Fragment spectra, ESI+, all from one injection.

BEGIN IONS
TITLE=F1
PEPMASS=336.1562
136.0521 100 C5H11ClNO+
124.1117 58 C8H14N+
336.1564 37 C15H27ClNO5+ precursor
138.0491 18
123.1163 11 C9H15+
81.0694 8 C6H9+
242.1396 7 C12H20NO4+
137.0549 7
125.1147 5
162.0683 4
74.0592 3
95.0849 2
107.0855 2
END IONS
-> Best ion formula, uncertain: C15H27ClNO5+. Elutes at 568 s.
Ranked candidates for C15H26ClNO5 [M+H]+: CC1(C)CC(OC(=O)CCC(=O)O)CC(C)(C)N1OCCCl (in silico) (15%); other (85%)

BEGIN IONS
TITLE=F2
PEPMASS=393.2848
376.2589 100 C21H34N3O3+
377.2621 21
302.1849 14
292.2022 14 C16H26N3O2+
293.1861 9 C16H25N2O3+
209.1274 8 C11H17N2O2+
275.1765 3
303.1875 3
END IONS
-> [M+NH4]+ of C21H33N3O3; best candidate, uncertain: CC(C)(C)C(=O)Nc1cc(NC(=O)C(C)(C)C)cc(NC(=O)C(C)(C)C)c1. Likely class: Benzene and substituted derivatives. Elutes at 569 s.
Ranked candidates for C21H33N3O3 [M+NH4]+: CC(C)(C)C(=O)Nc1cc(NC(=O)C(C)(C)C)cc(NC(=O)C(C)(C)C)c1 (67%); N-[3,5-bis(2-methylbutanoylamino)phenyl]-2-methylbutanamide, CCC(C)C(=O)Nc1cc(NC(=O)C(C)CC)cc(NC(=O)C(C)CC)c1 (5%); other (28%)

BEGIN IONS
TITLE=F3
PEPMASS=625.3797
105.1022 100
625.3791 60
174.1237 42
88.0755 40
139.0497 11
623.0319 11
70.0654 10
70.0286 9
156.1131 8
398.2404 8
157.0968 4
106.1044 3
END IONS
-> By mass alone: 139.0497 C6H7N2O2+, 105.1022 C4H13N2O+, 88.0755 C4H10NO+, 70.0654 C4H8N+, 70.0286 C3H4NO+. No formula scored well. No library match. Elutes at 570 s.

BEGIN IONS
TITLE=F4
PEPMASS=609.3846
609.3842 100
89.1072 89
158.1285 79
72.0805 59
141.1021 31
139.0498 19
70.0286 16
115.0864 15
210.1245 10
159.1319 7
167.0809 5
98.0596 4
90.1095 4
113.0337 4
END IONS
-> By mass alone: 139.0498 C6H7N2O2+, 115.0864 C5H11N2O+, 89.1072 C4H13N2+, 72.0805 C4H10N+, 70.0286 C3H4NO+. No formula scored well. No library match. Elutes at 580 s.

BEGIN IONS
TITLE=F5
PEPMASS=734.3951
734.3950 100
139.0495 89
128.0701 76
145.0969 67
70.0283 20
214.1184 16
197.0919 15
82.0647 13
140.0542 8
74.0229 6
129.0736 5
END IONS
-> By mass alone: 145.0969 C6H13N2O2+, 139.0495 C6H7N2O2+, 82.0647 C5H8N+, 74.0229 C2H4NO2+, 70.0283 C3H4NO+. No formula scored well. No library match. Elutes at 584 s.

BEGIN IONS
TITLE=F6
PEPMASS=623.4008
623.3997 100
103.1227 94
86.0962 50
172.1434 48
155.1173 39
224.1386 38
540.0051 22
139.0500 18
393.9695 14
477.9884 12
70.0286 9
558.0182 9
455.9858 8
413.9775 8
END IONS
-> By mass alone: 172.1434 C8H18N3O+, 103.1227 C5H15N2+, 86.0962 C5H12N+, 70.0286 C3H4NO+. Possible markers: 86.0962 (leucine or isoleucine immonium). No formula scored well. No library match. Elutes at 591 s.

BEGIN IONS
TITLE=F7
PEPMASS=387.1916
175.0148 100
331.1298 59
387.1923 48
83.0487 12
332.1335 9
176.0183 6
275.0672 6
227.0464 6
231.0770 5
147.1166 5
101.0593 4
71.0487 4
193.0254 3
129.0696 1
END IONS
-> Best ion formula, uncertain: C21H27N2O5+. Elutes at 597 s.

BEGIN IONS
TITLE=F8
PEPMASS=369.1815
313.1194 100 C15H22O5P+
83.0487 94 C5H7O+
369.1811 24 C19H30O5P+ precursor
175.0159 22 C6H8O4P+
314.1236 17
147.1173 10 C11H15+
257.0573 9 C11H14O5P+
227.0464 8 C10H12O4P+
129.0694 8 C10H9+
84.0521 5
END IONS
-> Best ion formula, uncertain: C19H30O5P+. Elutes at 668 s.
Ranked candidates for C19H29O5P [M+H]+: CC(C)(C)c1ccc(OP2(=O)OCC3(COC3)CO2)c(C(C)(C)C)c1 (in silico) (14%); other (86%)

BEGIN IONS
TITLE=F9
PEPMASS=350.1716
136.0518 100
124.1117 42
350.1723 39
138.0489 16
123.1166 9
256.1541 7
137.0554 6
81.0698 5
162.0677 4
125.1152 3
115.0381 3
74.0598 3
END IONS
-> By mass alone: 124.1117 C8H14N+, 123.1166 C9H15+, 81.0698 C6H9+. No formula scored well. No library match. Elutes at 686 s.

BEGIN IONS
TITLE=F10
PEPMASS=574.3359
149.0229 100 C8H5O3+
205.0854 35 C12H13O3+
279.1584 35 C16H23O4+
301.1398 17
437.2077 16
150.0266 8
280.1620 6
437.7093 6
206.0891 4
195.0130 3
297.2395 3
297.0634 3
279.0541 3
204.0176 3
END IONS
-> [2M+NH4]+ of C16H22O4; a weak lead is Butyl isobutyl phthalate, CCCCOC(=O)c1ccccc1C(=O)OCC(C)C or something close to it. Likely class: Benzene and substituted derivatives. This ion alone may not settle the call. Elutes at 754 s.

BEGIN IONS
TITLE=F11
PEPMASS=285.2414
285.2415 100 C17H33O3+ precursor
95.0849 11 C7H11+
211.2054 7 C14H27O+
109.1010 7 C8H13+
81.0705 6 C6H9+
229.2171 5 C14H29O2+
END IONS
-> Likely formula C17H32O3 ([M+H]+, ion C17H33O3+). Elutes at 782 s.

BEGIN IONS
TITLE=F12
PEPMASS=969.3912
969.3920 100 C44H66NaO22+ precursor
367.1371 5
453.1744 5
281.0977 2 C12H18NaO6+
END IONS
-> Likely formula C44H66O22 ([M+Na]+, ion C44H66NaO22+). A better scan would help confirm this. Elutes at 801 s.
Ranked candidates for C44H66O22 [M+Na]+: CC1CC(=O)OC(C)CC(=O)OC(C)CC(=O)OC(C)CC(=O)OC(C)CC(=O)OC(C)CC(=O)OC(C)CC(=O)OC(C)CC(=O)OC(C)CC(=O)OC(C)CC(=O)OC(C)CC(=O)O1 (in silico) (13%); other (87%)

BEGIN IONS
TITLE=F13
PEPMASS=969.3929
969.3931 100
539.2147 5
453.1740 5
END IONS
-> Likely formula C44H66O22 ([M+Na]+, ion C44H66NaO22+). A better scan would help confirm this. Elutes at 802 s.
Ranked candidates for C44H66O22 [M+Na]+: CC1CC(=O)OC(C)CC(=O)OC(C)CC(=O)OC(C)CC(=O)OC(C)CC(=O)OC(C)CC(=O)OC(C)CC(=O)OC(C)CC(=O)OC(C)CC(=O)OC(C)CC(=O)OC(C)CC(=O)O1 (in silico) (13%); other (87%)

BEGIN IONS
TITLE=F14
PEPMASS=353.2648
353.2654 100 C19H38NaO4+ precursor
335.2942 12
95.0856 8 C7H11+
81.0701 7 C6H9+
109.1009 4 C8H13+
83.0859 3 C6H11+
336.2976 3
123.1167 3 C9H15+
93.0693 2 C7H9+
79.0543 2 C6H7+
83.0487 2 C5H7O+
121.1007 2 C9H13+
END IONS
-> Best ion formula, uncertain: C19H38NaO4+. This ion alone may not settle the call. Elutes at 865 s.

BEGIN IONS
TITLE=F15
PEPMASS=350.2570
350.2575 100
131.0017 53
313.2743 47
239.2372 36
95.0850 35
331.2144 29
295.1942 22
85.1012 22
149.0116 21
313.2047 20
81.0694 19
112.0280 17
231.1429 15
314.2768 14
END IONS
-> By mass alone: 95.0850 C7H11+, 85.1012 C6H13+, 81.0694 C6H9+. No formula scored well. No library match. Elutes at 883 s.

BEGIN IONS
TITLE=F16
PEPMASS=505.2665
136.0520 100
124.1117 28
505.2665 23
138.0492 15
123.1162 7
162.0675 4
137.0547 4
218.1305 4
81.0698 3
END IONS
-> By mass alone: 124.1117 C8H14N+, 123.1162 C9H15+. No formula scored well. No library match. Elutes at 889 s.

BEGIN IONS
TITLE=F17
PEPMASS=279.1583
265.2521 100
149.0230 85 C8H5O3+
247.2418 71
83.0852 71 C6H11+
97.1014 58 C7H13+
81.0700 35 C6H9+
100.0756 34
95.0856 33 C7H11+
111.1171 31 C8H15+
69.0697 29 C5H9+
97.0644 28 C6H9O+
114.0911 27
121.1011 27 C9H13+
135.1164 26 C10H15+
END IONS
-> Likely formula C16H22O4 ([M+H]+, ion C16H23O4+). Elutes at 889 s.
Ranked candidates for C16H22O4 [M+H]+: Dibutyl phthalate, CCCCOC(=O)c1ccccc1C(=O)OCCCC (11%); Diisobutyl phthalate, CC(C)COC(=O)c1ccccc1C(=O)OCC(C)C (6%); other (83%)

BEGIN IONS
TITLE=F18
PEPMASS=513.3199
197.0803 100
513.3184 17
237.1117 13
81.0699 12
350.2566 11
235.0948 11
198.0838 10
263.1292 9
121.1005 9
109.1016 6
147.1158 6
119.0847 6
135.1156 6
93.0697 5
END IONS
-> By mass alone: 147.1158 C11H15+, 121.1005 C9H13+, 119.0847 C9H11+, 109.1016 C8H13+, 93.0697 C7H9+, 81.0699 C6H9+. No formula scored well. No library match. Elutes at 891 s.

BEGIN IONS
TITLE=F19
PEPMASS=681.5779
115.0862 100 C5H11N2O+
70.0648 35 C4H8N+
116.0703 26 C5H10NO2+
116.0867 10
133.0972 9 C5H13N2O2+
681.5748 7 C40H77N2O6+ precursor
352.2831 7 C21H38NO3+
159.0759 5 C6H11N2O3+
141.0657 5 C6H9N2O2+
95.0854 4 C7H11+
351.2990 3
97.1008 3
349.2834 3
385.3051 3
END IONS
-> [M+H]+ of C40H76N2O6; a weak lead is CCCCCCCCCCCCCC(CC(=O)NC(CCCN)C(=O)O)OC(=O)CC(O)CCCCCCCC1CC1CCCCCC or something close to it. Likely class: Carboxylic acids and derivatives. Elutes at 936 s.
Ranked candidates for C40H76N2O6 [M+H]+: CCCCCCCCCCCCCC(CC(=O)NC(CCCN)C(=O)O)OC(=O)C(O)CCCCCCCCC1CC1CCCCCC (30%); CCCCCCCCCCCCCC(CC(=O)NC(CCCN)C(=O)O)OC(=O)CC(O)CCCCCCCC1CC1CCCCCC (30%); other (40%)

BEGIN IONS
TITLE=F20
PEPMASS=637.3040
337.0236 100
637.3046 97 C33H51O8P2+ precursor
393.0864 78 C15H23O8P2+
581.2430 35 C29H43O8P2+
525.1801 29 C25H35O8P2+
147.1167 26 C11H15+
239.0466 14 C11H12O4P+
469.1179 13 C21H27O8P2+
338.0268 12
394.0895 12
582.2462 10
83.0492 8 C5H7O+
526.1840 8
295.1093 6 C15H20O4P+
END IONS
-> Best ion formula, uncertain: C33H51O8P2+. Elutes at 938 s.
Ranked candidates for C33H50O8P2 [M+H]+: CC(C)(C)c1ccc(OP2(=O)OCC3(CO2)COP(=O)(Oc2ccc(C(C)(C)C)cc2C(C)(C)C)OC3)c(C(C)(C)C)c1 (47%); other (53%)

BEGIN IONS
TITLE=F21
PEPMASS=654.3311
637.3053 100 C33H51O8P2+
393.0858 40 C15H23O8P2+
581.2410 36 C29H43O8P2+
638.3083 31
337.0245 28
525.1814 20 C25H35O8P2+
147.1171 14 C11H15+
582.2476 11 C29H44O8P2+•
639.3114 8
526.1843 6
239.0468 6 C11H12O4P+
394.0894 5
END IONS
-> [M+NH4]+ of C33H50O8P2; best candidate, uncertain: CC(C)(C)c1ccc(OP2(=O)OCC3(CO2)COP(=O)(Oc2ccc(C(C)(C)C)cc2C(C)(C)C)OC3)c(C(C)(C)C)c1. A better scan would help confirm this. Elutes at 940 s.
Ranked candidates for C33H50O8P2 [M+NH4]+: CC(C)(C)c1ccc(OP2(=O)OCC3(CO2)COP(=O)(Oc2ccc(C(C)(C)C)cc2C(C)(C)C)OC3)c(C(C)(C)C)c1 (56%); other (44%)

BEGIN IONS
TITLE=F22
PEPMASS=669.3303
669.3308 100 C34H55O9P2+ precursor
181.0262 71 C5H10O5P+
369.1824 59 C19H30O5P+
301.1568 24
313.1208 18
83.0489 15 C5H7O+
245.0941 15 C11H18O4P+
370.1857 14
613.2678 9 C30H47O9P2+
283.1090 7 C14H20O4P+
557.2081 6 C26H39O9P2+
147.1160 6 C11H15+
227.0477 5
END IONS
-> Best ion formula, uncertain: C34H55O9P2+. Elutes at 965 s.

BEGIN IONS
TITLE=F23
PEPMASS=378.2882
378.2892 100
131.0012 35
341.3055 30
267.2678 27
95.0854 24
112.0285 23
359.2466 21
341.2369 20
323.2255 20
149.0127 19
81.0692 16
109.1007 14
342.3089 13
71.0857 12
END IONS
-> By mass alone: 109.1007 C8H13+, 95.0854 C7H11+, 81.0692 C6H9+, 71.0857 C5H11+. No formula scored well. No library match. Elutes at 978 s.

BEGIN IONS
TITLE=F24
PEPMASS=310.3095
310.3098 100 C20H40NO+ precursor
83.0856 21 C6H11+
293.2838 20 C20H37O+
97.1008 18 C7H13+
95.0855 12 C7H11+
81.0696 12 C6H9+
275.2731 11 C20H35+
100.0757 9 C5H10NO+
93.0703 9 C7H9+
69.0698 8 C5H9+
111.1170 8 C8H15+
121.1001 8 C9H13+
107.0855 8 C8H11+
86.0596 7 C4H8NO+
END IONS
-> Likely formula C20H39NO ([M+H]+, ion C20H40NO+). Elutes at 981 s.

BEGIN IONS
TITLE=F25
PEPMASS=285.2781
285.2786 100 C18H37O2+ precursor
103.0751 23 C5H11O2+
85.1015 18 C6H13+
89.0599 17
97.1011 12 C7H13+
95.0856 9 C7H11+
71.0851 8 C5H11+
83.0858 8 C6H11+
117.0916 7 C6H13O2+
135.1164 7 C10H15+
201.1836 6 C12H25O2+
81.0697 6 C6H9+
111.0809 6 C7H11O+
139.1111 5 C9H15O+
END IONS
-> [M+H]+ of C18H36O2; a weak lead is stearic acid, CCCCCCCCCCCCCCCCCC(=O)O or something close to it. Likely class: Fatty Acyls. Elutes at 1035 s.
Ranked candidates for C18H36O2 [M+H]+: stearic acid, CCCCCCCCCCCCCCCCCC(=O)O (55%); 7,15-dimethylhexadecanoic acid, CC(C)CCCCCCCC(C)CCCCCC(=O)O (3%); 10,15-dimethylhexadecanoic acid, CC(C)CCCCC(C)CCCCCCCCC(=O)O (3%); other (39%)

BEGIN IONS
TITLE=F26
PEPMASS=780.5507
780.5488 100 C42H80NNaO8P+ precursor
120.9659 62
603.5353 24 C39H71O4+
178.0238 16 C3H10NNaO4P+
625.5168 13
604.5391 11
605.5417 9
95.0861 7 C7H11+
135.1166 7 C10H15+
81.0703 6 C6H9+
100.0761 6 C5H10NO+
626.5186 6
109.1016 6 C8H13+
83.0859 5 C6H11+
END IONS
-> Ion formula C42H80NNaO8P+; adduct and structure open. Likely class: Glycerophospholipids. Elutes at 1035 s.

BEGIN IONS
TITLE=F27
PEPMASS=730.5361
575.5033 100 C37H67O4+
730.5358 88 C40H77NO8P+ precursor
95.0855 41 C7H11+
576.5059 40
81.0697 28 C6H9+
591.5341 25 C38H71O4+
83.0859 24 C6H11+
121.1015 24 C9H13+
135.1170 23 C10H15+
109.1015 23 C8H13+
577.5082 20
97.1012 18 C7H13+
149.1329 15 C11H17+
120.9663 15
END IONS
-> Best ion formula, uncertain: C40H77NO8P+. Likely class: Glycerophospholipids. Elutes at 1036 s.

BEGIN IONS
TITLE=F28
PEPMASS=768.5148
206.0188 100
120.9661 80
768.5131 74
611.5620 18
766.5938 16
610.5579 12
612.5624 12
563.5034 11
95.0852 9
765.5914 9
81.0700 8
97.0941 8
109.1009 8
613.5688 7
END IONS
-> By mass alone: 109.1009 C8H13+, 95.0852 C7H11+, 81.0700 C6H9+. No formula scored well. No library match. Elutes at 1038 s.

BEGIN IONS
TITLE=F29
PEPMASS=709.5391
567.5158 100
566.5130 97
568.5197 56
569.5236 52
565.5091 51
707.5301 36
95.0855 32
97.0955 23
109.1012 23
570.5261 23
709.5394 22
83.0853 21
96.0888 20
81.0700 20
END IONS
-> Mass differences fit C2H8NO4P to 568.5197. By mass alone: 109.1012 C8H13+, 95.0855 C7H11+, 83.0853 C6H11+, 81.0700 C6H9+. No formula scored well. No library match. Elutes at 1038 s.

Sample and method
Organism or sample type: Burkholderia cenocepacia
MS platform: impact II
Strain: J2315
Medium: M9 minimal medium
Method: positive mode, impact II
Extract: ethyl acetate
Data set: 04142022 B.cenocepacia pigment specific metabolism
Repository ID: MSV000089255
